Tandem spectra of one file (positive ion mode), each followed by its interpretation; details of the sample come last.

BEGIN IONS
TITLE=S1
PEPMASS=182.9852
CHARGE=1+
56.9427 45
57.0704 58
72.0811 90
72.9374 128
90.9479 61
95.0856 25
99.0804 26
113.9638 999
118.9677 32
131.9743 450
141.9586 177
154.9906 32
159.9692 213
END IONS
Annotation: Reads as inorganic or metal-containing ion. Elutes at 4.4 min.

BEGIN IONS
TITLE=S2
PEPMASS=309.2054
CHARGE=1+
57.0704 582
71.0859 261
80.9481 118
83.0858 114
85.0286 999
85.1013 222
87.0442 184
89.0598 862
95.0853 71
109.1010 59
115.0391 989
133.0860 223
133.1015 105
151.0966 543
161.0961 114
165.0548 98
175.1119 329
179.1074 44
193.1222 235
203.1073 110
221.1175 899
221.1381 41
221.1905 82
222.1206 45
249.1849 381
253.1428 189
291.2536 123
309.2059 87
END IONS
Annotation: Ion C18H29O4+, likely [M+H]+ of C18H28O4; structure open. Elutes at 4.4 min.
Annotated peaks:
57.0704 C4H9+
71.0859 C5H11+
83.0858 C6H11+
85.0286 C4H5O2+
85.1013 C6H13+
87.0442 C4H7O2+
95.0853 C7H11+
109.1010 C8H13+
115.0391 C5H7O3+
133.1015 C10H13+
151.0966 C6H15O4+
161.0961 C11H13O+
165.0548 C9H9O3+
175.1119 C12H15O+
179.1074 C11H15O2+
193.1222 C12H17O2+
221.1175 C13H17O3+
221.1905 C15H25O+
249.1849 C16H25O2+
253.1428 C14H21O4+
309.2059 C18H29O4+ precursor

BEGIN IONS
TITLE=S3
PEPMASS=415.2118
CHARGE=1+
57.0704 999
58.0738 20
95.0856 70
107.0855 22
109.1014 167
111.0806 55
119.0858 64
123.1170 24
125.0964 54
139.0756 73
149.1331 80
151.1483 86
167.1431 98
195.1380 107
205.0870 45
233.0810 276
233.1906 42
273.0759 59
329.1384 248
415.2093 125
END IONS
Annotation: Tentative composition C24H31O6+. Elutes at 4.4 min.
Annotated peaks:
57.0704 C4H9+
95.0856 C7H11+
109.1014 C8H13+
111.0806 C7H11O+
119.0858 C9H11+
125.0964 C8H13O+
139.0756 C8H11O2+
149.1331 C11H17+
151.1483 C11H19+
167.1431 C11H19O+
195.1380 C12H19O2+
205.0870 C12H13O3+
233.0810 C13H13O4+
233.1906 C16H25O+
273.0759 C15H13O5+
329.1384 C19H21O5+
415.2093 C24H31O6+ precursor

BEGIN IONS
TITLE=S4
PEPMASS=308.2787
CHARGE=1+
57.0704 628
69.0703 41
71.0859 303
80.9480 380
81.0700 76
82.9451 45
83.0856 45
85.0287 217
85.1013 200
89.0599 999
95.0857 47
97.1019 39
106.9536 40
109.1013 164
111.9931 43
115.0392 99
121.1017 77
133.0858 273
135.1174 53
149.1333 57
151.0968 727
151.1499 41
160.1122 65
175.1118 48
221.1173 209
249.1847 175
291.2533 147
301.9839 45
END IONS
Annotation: Tentative composition C16H38NO4+. Elutes at 4.4 min.
Structure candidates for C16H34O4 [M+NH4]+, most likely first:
2-[2-(2-decoxyethoxy)ethoxy]ethanol, CCCCCCCCCCOCCOCCOCCO: 0.34
2-[2-[2-(8-methylnonoxy)ethoxy]ethoxy]ethanol, CC(C)CCCCCCCOCCOCCOCCO: 0.04
something else: 0.62
Annotated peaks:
57.0704 C4H9+
69.0703 C5H9+
71.0859 C5H11+
81.0700 C6H9+
83.0856 C6H11+
85.0287 C4H5O2+
85.1013 C6H13+
95.0857 C7H11+
109.1013 C8H13+
121.1017 C9H13+
135.1174 C10H15+
149.1333 C11H17+
151.0968 C6H15O4+
291.2533 C16H35O4+

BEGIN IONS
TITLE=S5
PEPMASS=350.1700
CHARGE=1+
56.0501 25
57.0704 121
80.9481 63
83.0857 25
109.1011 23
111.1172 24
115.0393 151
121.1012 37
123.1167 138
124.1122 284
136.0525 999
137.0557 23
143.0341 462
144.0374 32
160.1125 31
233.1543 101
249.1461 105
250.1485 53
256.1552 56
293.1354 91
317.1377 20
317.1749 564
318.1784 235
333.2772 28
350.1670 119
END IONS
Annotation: Fragments with one fitting formula: 124.1122 C8H14N+, 123.1167 C9H15+, 115.0393 C5H7O3+, 57.0704 C4H9+. Candidate ion formulas, none certain: C17H24N3O5+ (score 0.10, explains 73%). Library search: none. Elutes at 4.4 min.

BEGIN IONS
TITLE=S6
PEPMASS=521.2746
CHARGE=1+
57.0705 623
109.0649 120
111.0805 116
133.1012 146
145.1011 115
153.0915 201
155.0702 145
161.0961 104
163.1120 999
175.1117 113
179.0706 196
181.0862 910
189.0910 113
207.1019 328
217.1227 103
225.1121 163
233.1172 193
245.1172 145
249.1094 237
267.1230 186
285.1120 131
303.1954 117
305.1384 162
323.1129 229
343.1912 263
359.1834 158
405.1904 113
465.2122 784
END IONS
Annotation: Tentative composition C28H41O9+. Elutes at 4.4 min.
Annotated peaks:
57.0705 C4H9+
109.0649 C7H9O+
111.0805 C7H11O+
133.1012 C10H13+
145.1011 C11H13+
153.0915 C9H13O2+
155.0702 C8H11O3+
161.0961 C11H13O+
163.1120 C11H15O+
175.1117 C12H15O+
179.0706 C10H11O3+
181.0862 C10H13O3+
189.0910 C12H13O2+
207.1019 C12H15O3+
217.1227 C14H17O2+
225.1121 C12H17O4+
233.1172 C14H17O3+
245.1172 C15H17O3+
267.1230 C14H19O5+
285.1120 C17H17O4+
303.1954 C19H27O3+
305.1384 C17H21O5+
323.1129 C16H19O7+
343.1912 C21H27O4+
405.1904 C22H29O7+
465.2122 C24H33O9+

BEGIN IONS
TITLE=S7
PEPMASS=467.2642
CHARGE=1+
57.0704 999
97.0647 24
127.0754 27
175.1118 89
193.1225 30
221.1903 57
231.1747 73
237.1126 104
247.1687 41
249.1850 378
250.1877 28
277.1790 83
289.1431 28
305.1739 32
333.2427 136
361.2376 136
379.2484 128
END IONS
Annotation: Tentative composition C25H39O8+. A better scan would help confirm this. Elutes at 4.4 min.
Annotated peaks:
57.0704 C4H9+
175.1118 C12H15O+
221.1903 C15H25O+
231.1747 C16H23O+
237.1126 C13H17O4+
247.1687 C16H23O2+
249.1850 C16H25O2+
277.1790 C17H25O3+
333.2427 C21H33O3+
361.2376 C22H33O4+
379.2484 C22H35O5+

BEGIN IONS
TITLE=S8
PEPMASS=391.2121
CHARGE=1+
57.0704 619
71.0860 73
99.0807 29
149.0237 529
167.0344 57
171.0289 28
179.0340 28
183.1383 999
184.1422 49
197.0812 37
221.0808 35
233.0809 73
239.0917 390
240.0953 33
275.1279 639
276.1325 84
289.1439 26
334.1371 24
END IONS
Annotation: Tentative composition C22H31O6+. Elutes at 4.4 min.
Annotated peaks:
57.0704 C4H9+
71.0860 C5H11+
149.0237 C8H5O3+
167.0344 C8H7O4+
183.1383 C11H19O2+
233.0809 C13H13O4+
239.0917 C12H15O5+
275.1279 C16H19O4+

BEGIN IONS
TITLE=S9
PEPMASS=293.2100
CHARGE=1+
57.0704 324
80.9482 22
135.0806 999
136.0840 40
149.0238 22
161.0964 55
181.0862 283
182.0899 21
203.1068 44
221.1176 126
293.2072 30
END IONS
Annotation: Tentative composition C18H29O3+. Elutes at 4.5 min.
Annotated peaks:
57.0704 C4H9+
135.0806 C9H11O+
161.0964 C11H13O+
181.0862 C10H13O3+
221.1176 C13H17O3+

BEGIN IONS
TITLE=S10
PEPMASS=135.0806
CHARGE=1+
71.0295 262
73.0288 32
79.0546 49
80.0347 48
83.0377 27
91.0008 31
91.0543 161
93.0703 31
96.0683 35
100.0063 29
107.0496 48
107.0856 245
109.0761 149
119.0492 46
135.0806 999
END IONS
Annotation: Ion C9H11O+, likely [M+H]+ of C9H10O; structure open. Elutes at 4.5 min.

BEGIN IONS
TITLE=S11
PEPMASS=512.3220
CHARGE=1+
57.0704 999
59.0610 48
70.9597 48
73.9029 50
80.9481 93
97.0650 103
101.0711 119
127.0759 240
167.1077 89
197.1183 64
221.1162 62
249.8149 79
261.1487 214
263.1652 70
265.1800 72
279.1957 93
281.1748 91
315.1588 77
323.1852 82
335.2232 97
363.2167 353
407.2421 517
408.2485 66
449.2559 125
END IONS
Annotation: Ion C27H46NO8+, likely [M+NH4]+ of C27H42O8; structure open. Elutes at 4.5 min.
Annotated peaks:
57.0704 C4H9+
97.0650 C6H9O+
127.0759 C7H11O2+
167.1077 C10H15O2+
197.1183 C11H17O3+
261.1487 C16H21O3+
263.1652 C16H23O3+
265.1800 C16H25O3+
279.1957 C17H27O3+
281.1748 C16H25O4+
323.1852 C18H27O5+
335.2232 C20H31O4+
363.2167 C21H31O5+
407.2421 C23H35O6+
449.2559 C25H37O7+

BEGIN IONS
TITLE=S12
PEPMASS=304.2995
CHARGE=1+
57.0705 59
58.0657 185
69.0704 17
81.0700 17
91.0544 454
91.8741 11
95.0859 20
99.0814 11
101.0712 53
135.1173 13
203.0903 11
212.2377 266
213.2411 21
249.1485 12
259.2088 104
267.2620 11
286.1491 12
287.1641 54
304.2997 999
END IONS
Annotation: Tentatively Benzododecinium, CCCCCCCCCCCC[N+](C)(C)Cc1ccccc1 or a related isomer (C21H38N, [M]+). Likely class: Benzene and substituted derivatives. Elutes at 4.5 min.
Structure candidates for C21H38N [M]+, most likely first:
Benzododecinium, CCCCCCCCCCCC[N+](C)(C)Cc1ccccc1: 0.67
something else: 0.33
Annotated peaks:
57.0705 C4H9+
58.0657 C3H8N+
91.0544 C7H7+
95.0859 C7H11+
212.2377 C14H30N+
304.2997 C21H38N+ precursor

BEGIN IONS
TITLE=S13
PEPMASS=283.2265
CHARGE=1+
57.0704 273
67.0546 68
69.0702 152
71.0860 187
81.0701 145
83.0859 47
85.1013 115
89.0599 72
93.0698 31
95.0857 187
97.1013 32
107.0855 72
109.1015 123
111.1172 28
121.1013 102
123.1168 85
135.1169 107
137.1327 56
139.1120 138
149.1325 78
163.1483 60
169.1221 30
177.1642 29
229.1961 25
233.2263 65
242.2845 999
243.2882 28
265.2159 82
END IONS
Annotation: The ion is C17H31O3+. A better scan would help confirm this. Elutes at 4.5 min.
Annotated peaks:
57.0704 C4H9+
67.0546 C5H7+
69.0702 C5H9+
71.0860 C5H11+
81.0701 C6H9+
83.0859 C6H11+
85.1013 C6H13+
95.0857 C7H11+
107.0855 C8H11+
109.1015 C8H13+
121.1013 C9H13+
123.1168 C9H15+
135.1169 C10H15+
137.1327 C10H17+
139.1120 C9H15O+
149.1325 C11H17+
163.1483 C12H19+
265.2159 C17H29O2+

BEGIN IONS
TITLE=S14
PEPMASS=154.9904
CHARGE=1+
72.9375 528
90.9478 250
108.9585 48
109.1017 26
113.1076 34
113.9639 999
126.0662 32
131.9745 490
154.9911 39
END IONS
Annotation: Reads as inorganic or metal-containing ion. Elutes at 4.5 min.

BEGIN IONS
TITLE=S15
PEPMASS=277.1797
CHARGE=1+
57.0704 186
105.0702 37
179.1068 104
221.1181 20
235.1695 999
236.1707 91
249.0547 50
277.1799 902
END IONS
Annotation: Ion C17H25O3+, likely [M+H]+ of C17H24O3; structure open. Elutes at 4.5 min.
Structure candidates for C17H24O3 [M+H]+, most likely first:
(2,6-ditert-butyl-4-formylphenyl) acetate, CC(=O)Oc1c(C(C)(C)C)cc(C=O)cc1C(C)(C)C: 0.37
(3,6-ditert-butyl-2-formylphenyl) acetate, CC(=O)Oc1c(C(C)(C)C)ccc(C(C)(C)C)c1C=O: 0.05
(2,4-ditert-butyl-6-formylphenyl) acetate, CC(=O)Oc1c(C=O)cc(C(C)(C)C)cc1C(C)(C)C: 0.04
something else: 0.54
Annotated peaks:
57.0704 C4H9+
179.1068 C11H15O2+
235.1695 C15H23O2+
277.1799 C17H25O3+ precursor

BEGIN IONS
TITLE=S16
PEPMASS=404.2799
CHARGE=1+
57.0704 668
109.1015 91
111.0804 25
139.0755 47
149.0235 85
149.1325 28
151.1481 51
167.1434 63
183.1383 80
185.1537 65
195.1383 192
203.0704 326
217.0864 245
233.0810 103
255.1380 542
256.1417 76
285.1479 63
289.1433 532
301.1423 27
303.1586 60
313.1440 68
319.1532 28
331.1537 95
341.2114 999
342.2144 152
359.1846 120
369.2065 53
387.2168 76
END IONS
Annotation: Tentative composition C24H38NO4+. Elutes at 4.5 min.
Annotated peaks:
57.0704 C4H9+
109.1015 C8H13+
139.0755 C8H11O2+
149.0235 C8H5O3+
151.1481 C11H19+
167.1434 C11H19O+
183.1383 C11H19O2+
185.1537 C11H21O2+
195.1383 C12H19O2+
203.0704 C12H11O3+
217.0864 C13H13O3+
233.0810 C13H13O4+
289.1433 C17H21O4+
303.1586 C18H23O4+
341.2114 C22H29O3+

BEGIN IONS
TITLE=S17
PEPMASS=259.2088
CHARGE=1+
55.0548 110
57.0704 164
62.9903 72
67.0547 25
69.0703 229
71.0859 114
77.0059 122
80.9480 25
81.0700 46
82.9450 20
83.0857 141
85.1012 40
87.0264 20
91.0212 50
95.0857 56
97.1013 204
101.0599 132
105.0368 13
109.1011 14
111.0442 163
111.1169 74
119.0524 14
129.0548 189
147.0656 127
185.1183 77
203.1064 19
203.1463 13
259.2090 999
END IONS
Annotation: Tentative composition C15H31OS+. Elutes at 4.6 min.
Annotated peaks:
55.0548 C4H7+
57.0704 C4H9+
62.9903 CH3OS+
67.0547 C5H7+
69.0703 C5H9+
71.0859 C5H11+
77.0059 C2H5OS+
81.0700 C6H9+
83.0857 C6H11+
85.1012 C6H13+
87.0264 C4H7S+
91.0212 C3H7OS+
95.0857 C7H11+
97.1013 C7H13+
105.0368 C4H9OS+
109.1011 C8H13+
111.1169 C8H15+
119.0524 C5H11OS+
203.1463 C11H23OS+
259.2090 C15H31OS+ precursor

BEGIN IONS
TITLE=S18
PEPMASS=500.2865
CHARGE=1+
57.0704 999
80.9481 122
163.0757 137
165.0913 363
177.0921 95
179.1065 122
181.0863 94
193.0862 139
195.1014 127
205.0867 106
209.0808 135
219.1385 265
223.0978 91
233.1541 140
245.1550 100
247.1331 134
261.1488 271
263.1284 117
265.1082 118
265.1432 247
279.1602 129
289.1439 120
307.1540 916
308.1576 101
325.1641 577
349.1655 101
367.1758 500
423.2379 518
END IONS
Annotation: Tentative composition C25H42NO9+. Elutes at 4.6 min.
Annotated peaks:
57.0704 C4H9+
163.0757 C10H11O2+
165.0913 C10H13O2+
177.0921 C11H13O2+
179.1065 C11H15O2+
181.0863 C10H13O3+
193.0862 C11H13O3+
195.1014 C11H15O3+
205.0867 C12H13O3+
209.0808 C11H13O4+
219.1385 C14H19O2+
223.0978 C12H15O4+
233.1541 C15H21O2+
245.1550 C16H21O2+
247.1331 C15H19O3+
261.1488 C16H21O3+
263.1284 C15H19O4+
265.1082 C14H17O5+
265.1432 C15H21O4+
279.1602 C16H23O4+
307.1540 C17H23O5+
325.1641 C17H25O6+
367.1758 C19H27O7+
423.2379 C23H35O7+

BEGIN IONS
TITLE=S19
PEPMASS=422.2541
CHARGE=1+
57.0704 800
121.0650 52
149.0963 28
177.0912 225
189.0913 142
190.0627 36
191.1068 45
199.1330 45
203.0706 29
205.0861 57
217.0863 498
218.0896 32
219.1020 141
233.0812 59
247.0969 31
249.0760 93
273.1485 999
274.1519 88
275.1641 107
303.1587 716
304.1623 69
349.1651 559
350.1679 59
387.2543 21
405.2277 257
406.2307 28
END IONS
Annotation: Ion C23H36NO6+, likely [M+NH4]+ of C23H32O6; structure open. Elutes at 4.6 min.
Annotated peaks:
57.0704 C4H9+
121.0650 C8H9O+
177.0912 C11H13O2+
189.0913 C12H13O2+
191.1068 C12H15O2+
199.1330 C11H19O3+
205.0861 C12H13O3+
217.0863 C13H13O3+
219.1020 C13H15O3+
233.0812 C13H13O4+
249.0760 C13H13O5+
273.1485 C17H21O3+
275.1641 C17H23O3+
303.1587 C18H23O4+
349.1651 C19H25O6+
405.2277 C23H33O6+

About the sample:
Source given for the study: environmental samples
Mass spectrometer: Q Exactive
Study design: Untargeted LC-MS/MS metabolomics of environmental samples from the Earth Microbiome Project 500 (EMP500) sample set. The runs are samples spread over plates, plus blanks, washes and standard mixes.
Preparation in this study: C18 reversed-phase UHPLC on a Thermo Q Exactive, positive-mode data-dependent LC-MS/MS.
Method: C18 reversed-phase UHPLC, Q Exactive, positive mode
Project: EMP 500 Metabolomics
Tags: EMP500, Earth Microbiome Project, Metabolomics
